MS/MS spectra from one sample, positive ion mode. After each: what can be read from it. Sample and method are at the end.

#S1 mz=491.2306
(117.0114) 34
(147.0203) 33
(165.0310) 67 [C5H10O4P+]
(183.0418) 140
(229.0025) 374 [C5H11O6P2+]
(379.1064) 79 [C15H25O7P2+]
(435.1697) 999 [C19H33O7P2+]
(491.2292) 300 [C23H41O7P2+ (precursor)]
Tentative composition C23H41O7P2+. It comes off at 1.9 min.

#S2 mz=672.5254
(89.0606) 15 [C4H9O2+]
(133.0851) 47 [C6H13O3+]
(177.1119) 32 [C8H17O4+]
(221.1382) 9 [C10H21O5+]
(265.1632) 8
(371.2287) 8
(415.2524) 13 [C18H39O10+]
(459.2808) 216 [C20H43O11+]
(489.3532) 24
(552.4419) 14
(613.3467) 31
(655.4990) 23 [C34H71O11+]
(672.5250) 999 [C34H74NO11+ (precursor)]
Likely formula C34H70O11 ([M+NH4]+, ion C34H74NO11+). Class: Organooxygen compounds. It comes off at 2.3 min.
Possible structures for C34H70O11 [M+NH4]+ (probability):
- 0.35 CCCCCCCCCCCCCCOCCOCCOCCOCCOCCOCCOCCOCCOCCOCCO
- 0.05 CCCCCCCCCCCCC(C)OCCOCCOCCOCCOCCOCCOCCOCCOCCOCCO (in silico)
- 0.60 other

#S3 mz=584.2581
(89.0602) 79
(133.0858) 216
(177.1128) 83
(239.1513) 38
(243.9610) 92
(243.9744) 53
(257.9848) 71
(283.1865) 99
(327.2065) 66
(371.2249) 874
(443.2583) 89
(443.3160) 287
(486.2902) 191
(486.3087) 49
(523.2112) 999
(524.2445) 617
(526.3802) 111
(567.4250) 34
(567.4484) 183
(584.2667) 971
Tentative composition C24H42NO15+. The call may need more than this one scan. It comes off at 2.2 min.

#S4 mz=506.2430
(147.0205) 92 [C5H8O3P+]
(321.0291) 359 [C11H15O7P2+]
(377.0916) 999 [C15H23O7P2+]
(433.1542) 602 [C19H31O7P2+]
(489.2160) 870 [C23H39O7P2+]
(506.2425) 277 [C23H42NO7P2+ (precursor)]
Likely formula C23H38O7P2 ([M+NH4]+, ion C23H42NO7P2+). It comes off at 2.1 min.
Possible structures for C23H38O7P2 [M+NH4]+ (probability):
- 0.18 CC(C)(C)c1cc(C(C)(C)C)c(OP2OCC3(CO2)COP(=O)(O)OC3)c(C(C)(C)C)c1 (in silico)
- 0.82 other

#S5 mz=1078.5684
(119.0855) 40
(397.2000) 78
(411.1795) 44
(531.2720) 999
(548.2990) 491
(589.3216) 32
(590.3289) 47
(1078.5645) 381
Tentative composition C66H80NO12+. This ion alone may not settle the call. Much of the strong signal is not assigned to this ion. It comes off at 2.2 min.

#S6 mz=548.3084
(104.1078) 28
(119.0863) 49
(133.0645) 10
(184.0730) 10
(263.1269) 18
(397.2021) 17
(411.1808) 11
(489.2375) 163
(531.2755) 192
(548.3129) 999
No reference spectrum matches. No formula scored well. Precursor loses C3H9N to 489.2375. Fragments with one fitting formula: 119.0863 C9H11+, 104.1078 C5H14NO+. It comes off at 2.0 min.

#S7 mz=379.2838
(105.0682) 23
(119.0866) 31 [C9H11+]
(131.0853) 37 [C10H11+]
(161.1331) 36 [C12H17+]
(163.1132) 36
(171.1131) 34
(185.1327) 25 [C14H17+]
(189.1656) 24
(199.1469) 32
(203.1806) 86 [C15H23+]
(204.0817) 39
(214.9521) 33
(232.0754) 206
(250.0877) 245
(259.1992) 27
(259.2406) 35 [C19H31+]
(269.2273) 137 [C20H29+]
(287.2389) 276 [C20H31O+]
(305.2392) 31
(361.2721) 86 [C23H37O3+]
(362.2173) 53
(379.2844) 999 [C23H39O4+ (precursor)]
Composition C23H39O4+; not identified further. A better scan would help confirm this. It comes off at 2.2 min.

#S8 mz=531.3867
(119.0860) 295 [C9H11+]
(133.0650) 61 [C9H9O+]
(235.1484) 19
(243.1017) 12
(263.1280) 31
(307.1179) 31
(397.2012) 59
(411.1805) 47
(531.3868) 999 [C27H56NaO8+ (precursor)]
Likely formula C27H56O8 ([M+Na]+, ion C27H56NaO8+). Class: Organooxygen compounds. This ion alone may not settle the call. It comes off at 2.1 min.

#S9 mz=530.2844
(120.9663) 99
(164.0078) 174 [C2H8NNaO4P+]
(315.2686) 41 [C22H35O+]
(358.3122) 56
(367.2839) 305
(389.3039) 999 [C23H42NaO3+]
(441.2373) 182 [C21H39NaO6P+]
(469.2741) 47
(474.1337) 118
(487.2440) 572 [C22H41NaO8P+]
(512.3137) 395
Likely formula C24H46NO8P ([M+Na]+, ion C24H46NNaO8P+). Class: Glycerophospholipids. It comes off at 2.0 min.

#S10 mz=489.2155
(147.0196) 132 [C5H8O3P+]
(241.0618) 36
(321.0298) 406 [C11H15O7P2+]
(377.0915) 999 [C15H23O7P2+]
(433.1549) 429 [C19H31O7P2+]
(489.2174) 694 [C23H39O7P2+ (precursor)]
Tentative composition C23H39O7P2+. This ion alone may not settle the call. It comes off at 2.1 min.

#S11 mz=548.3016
(119.0856) 653 [C9H11+]
(133.0648) 233 [C9H9O+]
(135.0804) 38
(235.1480) 78 [C18H19+]
(237.1629) 34
(243.1014) 53 [C15H15O3+]
(261.1105) 30
(263.1276) 366 [C15H19O4+]
(307.1176) 148 [C16H19O6+]
(397.2005) 375 [C24H29O5+]
(411.1800) 226 [C24H27O6+]
(489.2358) 44
(529.5839) 30
(531.2725) 999 [C33H39O6+]
(548.2988) 460 [C33H42NO6+ (precursor)]
Likely formula C33H38O6 ([M+NH4]+, ion C33H42NO6+). It comes off at 2.2 min.

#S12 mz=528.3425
(104.1081) 20 [C5H14NO+]
(329.2112) 14
(457.1631) 13
(469.2687) 409 [C23H43NaO6P+]
(511.1956) 81
(528.3430) 999 [C26H52NNaO6P+ (precursor)]
Likely formula C26H52NO6P ([M+Na]+, ion C26H52NNaO6P+). It comes off at 2.2 min.

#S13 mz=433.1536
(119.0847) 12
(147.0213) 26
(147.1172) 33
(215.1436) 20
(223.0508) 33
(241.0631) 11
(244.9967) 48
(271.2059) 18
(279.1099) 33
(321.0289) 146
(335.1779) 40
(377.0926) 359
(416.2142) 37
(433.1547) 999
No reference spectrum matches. No formula scored well. Precursor loses C4H8 to 377.0926, H3PO4 to 335.1779. Fragments with one fitting formula: 147.1172 C11H15+. It comes off at 2.1 min.

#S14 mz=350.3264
(89.0607) 220
(133.0863) 83
(151.0967) 999 [C6H15O4+]
(333.3019) 413 [C19H41O4+]
(350.3274) 414 [C19H44NO4+ (precursor)]
[M+NH4]+ of C19H40O4; a weak lead is 2-[2-(2-tridecoxyethoxy)ethoxy]ethanol, CCCCCCCCCCCCCOCCOCCOCCO or something close to it. Class: Organooxygen compounds. It comes off at 2.3 min.
Possible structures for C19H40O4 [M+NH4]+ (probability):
- 0.51 2-[2-(2-tridecoxyethoxy)ethoxy]ethanol, CCCCCCCCCCCCCOCCOCCOCCO
- 0.49 other

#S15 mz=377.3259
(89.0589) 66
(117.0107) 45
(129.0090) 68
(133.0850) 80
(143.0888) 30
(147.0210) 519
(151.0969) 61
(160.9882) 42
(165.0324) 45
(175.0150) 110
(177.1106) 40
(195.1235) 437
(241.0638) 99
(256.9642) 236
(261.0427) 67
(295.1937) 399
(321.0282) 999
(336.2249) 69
Tentative composition C21H45O5+. It comes off at 2.2 min.

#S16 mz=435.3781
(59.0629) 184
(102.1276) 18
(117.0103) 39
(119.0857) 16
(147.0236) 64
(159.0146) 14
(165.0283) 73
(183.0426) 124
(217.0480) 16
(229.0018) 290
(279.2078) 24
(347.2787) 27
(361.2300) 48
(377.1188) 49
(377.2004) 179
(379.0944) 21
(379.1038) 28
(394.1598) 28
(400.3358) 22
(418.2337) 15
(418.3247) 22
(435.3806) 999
Tentative composition C23H51N2O5+. This ion alone may not settle the call. It comes off at 2.3 min.

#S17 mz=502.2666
(88.1133) 9 [C5H14N+]
(161.9627) 11
(174.9477) 5
(332.1190) 6
(339.2894) 6
(361.2773) 6
(428.2260) 5
(441.2076) 172
(443.2538) 11
(459.2358) 55
(485.2749) 5
(485.3338) 10
(485.3546) 8
(502.2675) 999 [C23H46KNO6P+ (precursor)]
A weak lead: LPE O-18:2, C23H46NO6P, [M+K]+. This ion alone may not settle the call. It comes off at 2.2 min.

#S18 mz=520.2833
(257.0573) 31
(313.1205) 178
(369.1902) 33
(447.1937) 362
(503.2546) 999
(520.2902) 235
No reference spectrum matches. Formula candidates: C27H42N3O5S+ (score 0.29, explains 93%). It comes off at 2.1 min.

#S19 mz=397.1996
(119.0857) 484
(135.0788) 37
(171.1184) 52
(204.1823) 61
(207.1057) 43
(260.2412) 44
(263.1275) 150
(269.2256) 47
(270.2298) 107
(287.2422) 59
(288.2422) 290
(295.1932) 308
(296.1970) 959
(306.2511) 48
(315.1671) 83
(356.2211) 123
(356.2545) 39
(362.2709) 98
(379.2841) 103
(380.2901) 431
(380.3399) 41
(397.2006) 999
Tentative composition C24H29O5+. A better scan would help confirm this. It comes off at 2.2 min.

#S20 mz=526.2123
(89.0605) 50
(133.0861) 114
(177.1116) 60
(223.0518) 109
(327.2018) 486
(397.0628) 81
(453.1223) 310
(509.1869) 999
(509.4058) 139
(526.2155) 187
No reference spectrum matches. No formula scored well. Precursor loses NH3 to 509.1869. Fragments with one fitting formula: 89.0605 C4H9O2+. It comes off at 2.1 min.

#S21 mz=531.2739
(119.0863) 752 [C9H11+]
(133.0651) 184 [C9H9O+]
(235.1479) 57 [C18H19+]
(243.1020) 34 [C15H15O3+]
(263.1286) 102 [C15H19O4+]
(307.1176) 96 [C16H19O6+]
(397.2018) 178 [C24H29O5+]
(411.1817) 146 [C24H27O6+]
(531.2739) 999 [C33H39O6+ (precursor)]
Tentative composition C33H39O6+. This ion alone may not settle the call. It comes off at 2.2 min.

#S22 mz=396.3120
(119.0836) 114
(121.1019) 114 [C9H13+]
(129.0710) 76 [C10H9+]
(131.0858) 96 [C10H11+]
(133.0984) 150
(145.0996) 80
(147.1172) 104 [C11H15+]
(171.1143) 117
(189.1662) 114
(195.1221) 152
(196.1276) 248
(197.1265) 218
(203.1782) 239 [C15H23+]
(245.2280) 100 [C18H29+]
(269.2269) 440 [C20H29+]
(287.2363) 712 [C20H31O+]
(295.1924) 536 [C17H27O4+]
(305.2514) 132
(361.2756) 192 [C23H37O3+]
(379.2858) 999 [C23H39O4+]
(379.3303) 449
(396.3106) 615 [C23H42NO4+ (precursor)]
Probably MG 20:4, C23H38O4, as [M+NH4]+. It comes off at 2.2 min.

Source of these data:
Sample origin: Mus musculus
Treatment: high-fat diet plus streptozotocin, diet reversed to control
Time: 24 weeks of age
Strain: C57BL/6
Material: sciatic nerve
Dataset: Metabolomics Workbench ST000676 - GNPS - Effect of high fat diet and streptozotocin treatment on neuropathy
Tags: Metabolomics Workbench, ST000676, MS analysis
